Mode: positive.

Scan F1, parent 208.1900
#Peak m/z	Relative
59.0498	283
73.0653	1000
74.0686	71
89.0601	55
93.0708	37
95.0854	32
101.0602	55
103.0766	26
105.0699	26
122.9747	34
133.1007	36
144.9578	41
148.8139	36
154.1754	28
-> C10H26NO3+; most likely C10H22O3 as [M+NH4]+. No structure assigned. Class: Organooxygen compounds. Confidence 0.90. Elutes at 393 s.
Fragment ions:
  101.0602 C5H9O2+
  89.0601 C4H9O2+
  73.0653 C4H9O+
  59.0498 C3H7O+

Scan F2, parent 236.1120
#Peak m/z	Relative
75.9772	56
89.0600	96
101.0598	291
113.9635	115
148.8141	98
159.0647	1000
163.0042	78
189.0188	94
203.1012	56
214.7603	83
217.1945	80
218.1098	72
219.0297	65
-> [M+NH4]+ of C9H14O6; best candidate, uncertain: triacetin, CC(=O)OCC(COC(C)=O)OC(C)=O. Confidence 0.55. Elutes at 378 s.
Fragment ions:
  159.0647 C7H11O4+
  101.0598 C5H9O2+
  89.0600 C4H9O2+
Chance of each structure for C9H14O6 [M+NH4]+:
  triacetin, CC(=O)OCC(COC(C)=O)OC(C)=O, p=0.55
  1,1-diacetyloxypropan-2-yl acetate, CC(=O)OC(C)C(OC(C)=O)OC(C)=O, p=0.08
  none of these, p=0.37

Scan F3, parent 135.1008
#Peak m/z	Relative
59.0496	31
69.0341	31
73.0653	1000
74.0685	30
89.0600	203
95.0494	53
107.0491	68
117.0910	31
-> Likely 2-(2-Ethoxyethoxy)ethanol, CCOCCOCCO (C6H14O3, [M+H]+). Class: Organooxygen compounds. Confidence 0.80. Elutes at 389 s.
Fragment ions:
  89.0600 C4H9O2+
  73.0653 C4H9O+ (*CCOCC)
Chance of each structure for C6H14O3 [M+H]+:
  2-(2-Ethoxyethoxy)ethanol, CCOCCOCCO, p=0.80
  none of these, p=0.20

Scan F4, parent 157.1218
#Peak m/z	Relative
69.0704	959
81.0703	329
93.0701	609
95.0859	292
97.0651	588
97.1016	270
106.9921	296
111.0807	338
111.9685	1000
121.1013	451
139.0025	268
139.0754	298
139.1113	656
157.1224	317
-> C9H17O2+; most likely C9H16O2 as [M+H]+. No structure assigned. Confidence 0.97. Elutes at 373 s.
Fragment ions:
  157.1224 precursor
  139.1113 C9H15O+
  121.1013 C9H13+
  111.0807 C7H11O+
  97.1016 C7H13+
  97.0651 C6H9O+
  95.0859 C7H11+
  93.0701 C7H9+
  81.0703 C6H9+
  69.0704 C5H9+
Chance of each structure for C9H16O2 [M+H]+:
  Delta-nonalactone, CCCCC1CCCC(=O)O1, p=0.11
  Hept-trans-2-en-1-yl acetate, CCCCC=CCOC(C)=O, p=0.07
  Allyl hexanoate, C=CCOC(=O)CCCCC, p=0.07
  hex-2-en-1-yl propanoate, CCCC=CCOC(=O)CC, p=0.04
  none of these, p=0.71

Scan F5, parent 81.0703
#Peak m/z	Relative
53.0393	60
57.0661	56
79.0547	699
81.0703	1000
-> Ion formula C6H9+; adduct and structure open. Elutes at 388 s.

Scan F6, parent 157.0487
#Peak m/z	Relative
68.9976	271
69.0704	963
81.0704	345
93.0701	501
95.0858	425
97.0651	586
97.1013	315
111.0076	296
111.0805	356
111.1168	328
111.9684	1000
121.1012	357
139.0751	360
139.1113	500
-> Tentative composition C7H9O4+. May be an in-source fragment. Some main peaks are unassigned, so the spectrum may be mixed. Elutes at 381 s.

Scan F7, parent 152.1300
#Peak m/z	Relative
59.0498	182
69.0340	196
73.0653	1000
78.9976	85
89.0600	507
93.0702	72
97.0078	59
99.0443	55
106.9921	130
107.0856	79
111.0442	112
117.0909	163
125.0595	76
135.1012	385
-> Low-mass fragments fit 107.0856 C8H11+, 93.0702 C7H9+. Elutes at 391 s.

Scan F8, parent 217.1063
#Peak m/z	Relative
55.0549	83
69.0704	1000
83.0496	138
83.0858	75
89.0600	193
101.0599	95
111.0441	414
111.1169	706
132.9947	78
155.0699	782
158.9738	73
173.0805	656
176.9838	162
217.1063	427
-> C10H17O5+; most likely C10H16O5 as [M+H]+. No structure assigned. Confidence 0.88. Elutes at 397 s.
Fragment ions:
  217.1063 precursor
  173.0805 C8H13O4+
  155.0699 C8H11O3+
  111.1169 C8H15+
  111.0441 C6H7O2+
  101.0599 C5H9O2+
  89.0600 C4H9O2+
  83.0858 C6H11+
  83.0496 C5H7O+
  69.0704 C5H9+
  55.0549 C4H7+
Chance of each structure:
  Lactone G (AA-DEG), O=C1CCCCC(=O)OCCOCCO1 as [M+H]+, p=0.30
  bis(2-hydroxyethyl) hexanedioate, O=C(CCCCC(=O)OCCO)OCCO as [M+H-H2O]+, p=0.10
  6-[2-(2-hydroxyethoxy)ethoxy]-6-oxohexanoic acid, O=C(O)CCCCC(=O)OCCOCCO as [M+H-H2O]+, p=0.03
  none of these, p=0.57

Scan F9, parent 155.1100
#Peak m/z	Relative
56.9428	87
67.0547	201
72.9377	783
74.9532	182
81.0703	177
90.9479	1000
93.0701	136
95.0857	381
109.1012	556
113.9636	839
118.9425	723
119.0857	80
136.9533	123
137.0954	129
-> Unknown. Elutes at 373 s.

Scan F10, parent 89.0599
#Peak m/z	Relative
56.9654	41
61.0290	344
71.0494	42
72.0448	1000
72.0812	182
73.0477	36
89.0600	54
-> Ion formula C4H9O2+; adduct and structure open. A better scan would help confirm this. Some main peaks are unassigned, so the spectrum may be mixed. Elutes at 390 s.

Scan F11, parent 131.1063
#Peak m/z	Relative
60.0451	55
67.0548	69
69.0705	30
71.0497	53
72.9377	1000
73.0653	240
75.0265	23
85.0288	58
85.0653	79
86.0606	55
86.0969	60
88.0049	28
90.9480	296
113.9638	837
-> C7H15O2+; most likely C7H14O2 as [M+H]+. No structure assigned. Some main peaks are unassigned, so the spectrum may be mixed. Elutes at 391 s.

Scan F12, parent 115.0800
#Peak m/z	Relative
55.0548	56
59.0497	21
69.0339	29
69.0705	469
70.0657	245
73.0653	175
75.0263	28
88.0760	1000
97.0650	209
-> Unknown. Elutes at 385 s.

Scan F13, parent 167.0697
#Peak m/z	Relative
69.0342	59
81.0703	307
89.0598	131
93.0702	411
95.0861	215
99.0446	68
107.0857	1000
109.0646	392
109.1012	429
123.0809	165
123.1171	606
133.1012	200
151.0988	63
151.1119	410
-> C9H11O3+; most likely C9H10O3 as [M+H]+. No structure assigned. Confidence 0.75. Elutes at 378 s.
Fragment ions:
  123.0809 C8H11O+
  109.0646 C7H9O+
  99.0446 C5H7O2+
  95.0861 C7H11+
  93.0702 C7H9+
  81.0703 C6H9+
  69.0342 C4H5O+

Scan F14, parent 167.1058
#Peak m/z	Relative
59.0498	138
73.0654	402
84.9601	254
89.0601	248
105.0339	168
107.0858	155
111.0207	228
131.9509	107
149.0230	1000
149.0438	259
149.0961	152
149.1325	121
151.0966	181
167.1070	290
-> C10H15O2+; most likely C10H14O2 as [M+H]+. No structure assigned. Elutes at 382 s.

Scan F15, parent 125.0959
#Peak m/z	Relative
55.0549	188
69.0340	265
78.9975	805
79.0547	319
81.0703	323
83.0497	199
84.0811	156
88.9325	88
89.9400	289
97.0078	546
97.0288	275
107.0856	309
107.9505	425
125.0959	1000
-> Mass differences fit H2O to 107.0856, C3H6 to 83.0497, C2H6O to 79.0547, C4H8 to 69.0340. Low-mass fragments fit 107.0856 C8H11+, 84.0811 C5H10N+, 83.0497 C5H7O+, 81.0703 C6H9+, 79.0547 C6H7+, 69.0340 C4H5O+, 55.0549 C4H7+. Commonly read as 84.0811 (lysine or pipecolate immonium), though other structures fit. Elutes at 388 s.

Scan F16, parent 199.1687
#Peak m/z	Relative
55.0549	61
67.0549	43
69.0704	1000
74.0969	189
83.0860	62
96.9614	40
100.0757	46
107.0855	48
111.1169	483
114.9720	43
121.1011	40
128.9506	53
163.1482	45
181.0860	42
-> C12H23O2+; most likely C12H22O2 as [M+H]+. No structure assigned. Confidence 0.90. Elutes at 395 s.
Fragment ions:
  163.1482 C12H19+
  111.1169 C8H15+
  107.0855 C8H11+
  83.0860 C6H11+
  69.0704 C5H9+
  67.0549 C5H7+
  55.0549 C4H7+

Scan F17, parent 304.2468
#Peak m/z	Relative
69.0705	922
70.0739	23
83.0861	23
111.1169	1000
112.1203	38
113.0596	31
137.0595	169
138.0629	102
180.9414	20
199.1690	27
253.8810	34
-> Likely 2,2,4-Trimethyl-1,3-pentadienol diisobutyrate, CC(C)C(=O)OCC(C)(C)C(OC(=O)C(C)C)C(C)C (C16H30O4, [M+NH4]+). Class: Carboxylic acids and derivatives. Confidence 0.85. Elutes at 380 s.
Fragment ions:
  137.0595 C8H9O2+
  111.1169 C8H15+
  69.0705 C5H9+
Chance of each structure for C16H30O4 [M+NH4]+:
  2,2,4-Trimethyl-1,3-pentadienol diisobutyrate, CC(C)C(=O)OCC(C)(C)C(OC(=O)C(C)C)C(C)C, p=0.85
  none of these, p=0.15

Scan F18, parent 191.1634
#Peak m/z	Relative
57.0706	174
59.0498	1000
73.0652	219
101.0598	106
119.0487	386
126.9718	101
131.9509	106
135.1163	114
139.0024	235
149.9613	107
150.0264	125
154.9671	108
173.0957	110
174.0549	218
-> C10H23O3+; most likely C10H22O3 as [M+H]+. No structure assigned. Elutes at 382 s.

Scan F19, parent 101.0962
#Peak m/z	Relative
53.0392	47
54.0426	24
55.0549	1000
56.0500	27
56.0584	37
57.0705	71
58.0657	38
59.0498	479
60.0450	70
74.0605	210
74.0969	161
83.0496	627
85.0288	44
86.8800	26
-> C6H13O+; most likely C6H12O as [M+H]+. No structure assigned. Confidence 0.72. Elutes at 393 s.
Fragment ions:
  59.0498 C3H7O+
  57.0705 C4H9+
  55.0549 C4H7+
  53.0392 C4H5+
Chance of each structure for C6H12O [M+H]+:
  Methyl isobutyl ketone, CC(=O)CC(C)C, p=0.46
  none of these, p=0.54

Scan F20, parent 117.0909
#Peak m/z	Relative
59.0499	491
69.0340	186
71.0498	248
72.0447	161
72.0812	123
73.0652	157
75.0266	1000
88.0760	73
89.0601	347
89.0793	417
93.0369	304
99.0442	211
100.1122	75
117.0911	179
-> C6H13O2+; most likely C6H12O2 as [M+H]+. No structure assigned. Some main peaks are unassigned, so the spectrum may be mixed. Elutes at 376 s.

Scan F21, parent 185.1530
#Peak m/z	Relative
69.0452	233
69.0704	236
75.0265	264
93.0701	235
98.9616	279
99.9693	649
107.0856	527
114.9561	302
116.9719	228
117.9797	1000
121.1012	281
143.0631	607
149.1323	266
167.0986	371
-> C11H21O2+; most likely C11H20O2 as [M+H]+. No structure assigned. Some main peaks are unassigned, so the spectrum may be mixed. Elutes at 391 s.

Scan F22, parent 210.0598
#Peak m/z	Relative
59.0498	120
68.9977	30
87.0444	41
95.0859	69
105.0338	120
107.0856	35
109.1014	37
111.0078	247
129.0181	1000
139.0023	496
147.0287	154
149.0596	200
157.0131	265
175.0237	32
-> Likely Citric acid, O=C(O)CC(O)(CC(=O)O)C(=O)O (C6H8O7, [M+NH4]+). Class: Carboxylic acids and derivatives. Confidence 0.84. Elutes at 396 s.
Fragment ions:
  157.0131 C6H5O5+
  147.0287 C5H7O5+
  129.0181 C5H5O4+
  111.0078 C5H3O3+
  87.0444 C4H7O2+
  59.0498 C3H7O+
Chance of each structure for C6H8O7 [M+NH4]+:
  Citric acid, O=C(O)CC(O)(CC(=O)O)C(=O)O, p=0.84
  none of these, p=0.16

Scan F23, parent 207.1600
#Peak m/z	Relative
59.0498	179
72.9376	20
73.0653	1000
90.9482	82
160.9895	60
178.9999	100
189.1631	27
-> Low-mass fragments fit 73.0653 C4H9O+, 59.0498 C3H7O+. Elutes at 373 s.

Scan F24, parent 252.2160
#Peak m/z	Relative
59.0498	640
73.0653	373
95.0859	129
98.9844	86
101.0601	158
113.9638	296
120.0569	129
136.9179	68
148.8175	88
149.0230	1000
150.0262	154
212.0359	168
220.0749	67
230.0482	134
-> No confident match or formula. Elutes at 382 s.

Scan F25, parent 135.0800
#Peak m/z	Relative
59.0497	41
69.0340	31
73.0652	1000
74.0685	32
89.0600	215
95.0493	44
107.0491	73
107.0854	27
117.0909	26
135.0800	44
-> Ion formula C9H11O+; adduct and structure open. Elutes at 389 s.

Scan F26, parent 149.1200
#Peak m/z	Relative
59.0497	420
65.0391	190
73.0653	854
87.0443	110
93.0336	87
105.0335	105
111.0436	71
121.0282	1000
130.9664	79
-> No confident match or formula. Elutes at 386 s.

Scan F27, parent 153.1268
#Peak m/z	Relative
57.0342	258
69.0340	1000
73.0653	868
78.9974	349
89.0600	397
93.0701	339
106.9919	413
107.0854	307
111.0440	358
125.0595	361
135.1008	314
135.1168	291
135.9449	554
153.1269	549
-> C10H17O+; most likely C10H16O as [M+H]+. No structure assigned. Confidence 0.74. Elutes at 384 s.
Fragment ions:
  153.1269 precursor
  135.1168 C10H15+
  107.0854 C8H11+
  93.0701 C7H9+
  73.0653 C4H9O+
  69.0340 C4H5O+
  57.0342 C3H5O+
Chance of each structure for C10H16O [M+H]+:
  1(7),8-p-Menthadien-2-ol, C=C1CCC(C(=C)C)CC1O, p=0.07
  Myrtenol, CC1(C)C2CC=C(CO)C1C2, p=0.07
  Verbenol, CC1=CC(O)C2CC1C2(C)C, p=0.07
  Pinocarveol, C=C1C(O)CC2CC1C2(C)C, p=0.06
  none of these, p=0.73

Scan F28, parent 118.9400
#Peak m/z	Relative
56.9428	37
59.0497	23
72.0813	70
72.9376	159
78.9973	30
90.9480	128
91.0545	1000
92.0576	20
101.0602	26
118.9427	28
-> Unknown. Elutes at 377 s.

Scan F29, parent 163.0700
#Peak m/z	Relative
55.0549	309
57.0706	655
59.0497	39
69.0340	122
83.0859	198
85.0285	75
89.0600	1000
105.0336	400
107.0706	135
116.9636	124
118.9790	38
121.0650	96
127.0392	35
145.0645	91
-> Low-mass fragments fit 107.0706 C4H11O3+, 89.0600 C4H9O2+, 85.0285 C4H5O2+. Commonly read as 89.0600 (polyethylene glycol unit), though other structures fit. Elutes at 392 s.

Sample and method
Organisms in the study include: Bacteria, Fungi
MS platform: Q Exactive Plus
Material: building material coupon swab
Setting: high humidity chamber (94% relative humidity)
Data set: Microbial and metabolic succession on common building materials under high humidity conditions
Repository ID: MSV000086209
